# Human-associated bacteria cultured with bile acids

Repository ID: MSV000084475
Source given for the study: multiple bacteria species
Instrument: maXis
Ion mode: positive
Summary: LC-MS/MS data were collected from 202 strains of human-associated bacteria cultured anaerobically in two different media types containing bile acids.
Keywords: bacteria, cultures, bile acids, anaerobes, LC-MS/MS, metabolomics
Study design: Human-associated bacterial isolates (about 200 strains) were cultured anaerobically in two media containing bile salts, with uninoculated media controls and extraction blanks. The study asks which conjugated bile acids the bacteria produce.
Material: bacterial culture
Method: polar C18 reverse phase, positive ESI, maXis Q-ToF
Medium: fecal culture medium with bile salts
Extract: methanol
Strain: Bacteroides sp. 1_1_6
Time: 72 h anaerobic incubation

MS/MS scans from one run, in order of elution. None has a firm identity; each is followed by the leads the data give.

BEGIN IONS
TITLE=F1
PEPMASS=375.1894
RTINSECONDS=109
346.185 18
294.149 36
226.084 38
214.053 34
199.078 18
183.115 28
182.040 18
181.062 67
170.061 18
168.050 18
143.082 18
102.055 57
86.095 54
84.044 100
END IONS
Tentative composition C15H27N4O7+. This scan alone may not settle the call.

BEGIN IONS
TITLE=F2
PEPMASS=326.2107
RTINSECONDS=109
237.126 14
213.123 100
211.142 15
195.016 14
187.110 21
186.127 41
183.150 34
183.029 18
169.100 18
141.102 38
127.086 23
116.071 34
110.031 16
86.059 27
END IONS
By mass alone: 116.071 C5H10NO2+, 86.059 C4H8NO+. Formula: undetermined. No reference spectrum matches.

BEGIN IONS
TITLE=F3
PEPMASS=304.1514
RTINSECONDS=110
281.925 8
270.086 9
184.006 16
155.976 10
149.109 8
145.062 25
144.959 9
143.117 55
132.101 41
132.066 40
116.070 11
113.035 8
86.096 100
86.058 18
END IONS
Tentative composition C12H22N3O6+. This scan alone may not settle the call. (p = 0.85).
Ranked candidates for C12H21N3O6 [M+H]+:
16% Gly-Asp-Leu, CC(C)CC(NC(=O)C(CC(=O)O)NC(=O)CN)C(=O)O
14% Asp-Gly-Leu, CC(C)CC(NC(=O)CNC(=O)C(N)CC(=O)O)C(=O)O
9% Gly-Asp-Ile, CCC(C)C(NC(=O)C(CC(=O)O)NC(=O)CN)C(=O)O
8% Asp-Gly-Ile, CCC(C)C(NC(=O)CNC(=O)C(N)CC(=O)O)C(=O)O
53% something else
Peak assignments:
m/z 86.096 C5H12N+
m/z 113.035 C4H5N2O2+
m/z 132.066 C5H10NO3+
m/z 132.101 C6H14NO2+

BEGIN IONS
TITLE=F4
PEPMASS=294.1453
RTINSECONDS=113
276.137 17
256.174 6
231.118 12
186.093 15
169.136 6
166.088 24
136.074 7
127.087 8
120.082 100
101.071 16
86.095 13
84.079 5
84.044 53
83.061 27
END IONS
[M+H]+ of C14H19N3O4; probably Gln-Phe, NC(=O)CCC(N)C(=O)NC(Cc1ccccc1)C(=O)O or a near isomer. This scan alone may not settle the call. (p = 0.71).
Ranked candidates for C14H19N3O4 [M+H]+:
71% Gln-Phe, NC(=O)CCC(N)C(=O)NC(Cc1ccccc1)C(=O)O
29% something else
Peak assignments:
m/z 83.061 C4H7N2+
m/z 84.044 C4H6NO+
m/z 86.095 C5H12N+
m/z 101.071 C4H9N2O+
m/z 120.082 C8H10N+
m/z 127.087 C6H11N2O+

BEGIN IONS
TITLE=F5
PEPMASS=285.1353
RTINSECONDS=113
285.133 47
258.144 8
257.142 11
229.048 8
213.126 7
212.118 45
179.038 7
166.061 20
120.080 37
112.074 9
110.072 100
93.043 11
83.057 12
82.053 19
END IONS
Tentatively CYCLO(-HIS-PHE), O=C1NC(Cc2cnc[nH]2)C(=O)NC1Cc1ccccc1 or a related isomer (C15H16N4O2, [M+H]+). (p = 0.66).
Ranked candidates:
66% CYCLO(-HIS-PHE), O=C1NC(Cc2cnc[nH]2)C(=O)NC1Cc1ccccc1 as [M+H]+
9% Phe-his, NC(Cc1ccccc1)C(=O)NC(Cc1cnc[nH]1)C(=O)O as [M+H-H2O]+
25% something else
Peak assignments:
m/z 110.072 C5H8N3+
m/z 120.080 C8H10N+
m/z 166.061 C7H8N3O2+
m/z 212.118 C13H14N3+ loss of C2H3NO2
m/z 285.133 C15H17N4O2+ (precursor)

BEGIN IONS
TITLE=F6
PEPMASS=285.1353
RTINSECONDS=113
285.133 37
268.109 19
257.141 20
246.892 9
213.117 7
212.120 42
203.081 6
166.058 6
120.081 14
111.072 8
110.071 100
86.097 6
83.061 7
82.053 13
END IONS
Tentatively CYCLO(-HIS-PHE), O=C1NC(Cc2cnc[nH]2)C(=O)NC1Cc1ccccc1 or a related isomer (C15H16N4O2, [M+H]+). Class: Carboxylic acids and derivatives. (p = 0.66).
Ranked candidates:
66% CYCLO(-HIS-PHE), O=C1NC(Cc2cnc[nH]2)C(=O)NC1Cc1ccccc1 as [M+H]+
9% Phe-his, NC(Cc1ccccc1)C(=O)NC(Cc1cnc[nH]1)C(=O)O as [M+H-H2O]+
25% something else
Peak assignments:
m/z 83.061 C4H7N2+
m/z 86.097 C5H12N+
m/z 110.071 C5H8N3+
m/z 120.081 C8H10N+
m/z 203.081 C11H11N2O2+ loss of C4H6N2
m/z 257.141 C14H17N4O+ loss of CO
m/z 268.109 C15H14N3O2+ loss of NH3
m/z 285.133 C15H17N4O2+ (precursor)

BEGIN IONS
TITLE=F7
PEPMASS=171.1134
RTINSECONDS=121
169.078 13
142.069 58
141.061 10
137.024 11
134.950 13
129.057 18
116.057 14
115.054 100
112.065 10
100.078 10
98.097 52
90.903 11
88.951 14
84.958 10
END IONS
Tentative composition C8H15N2O2+. Much of the strong signal is not assigned to this ion.

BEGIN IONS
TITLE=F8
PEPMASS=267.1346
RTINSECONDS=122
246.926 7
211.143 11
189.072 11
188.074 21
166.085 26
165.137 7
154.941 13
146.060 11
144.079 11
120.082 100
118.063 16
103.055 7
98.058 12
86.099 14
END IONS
Ion formula C13H19N2O4+; adduct and structure open. This scan alone may not settle the call.
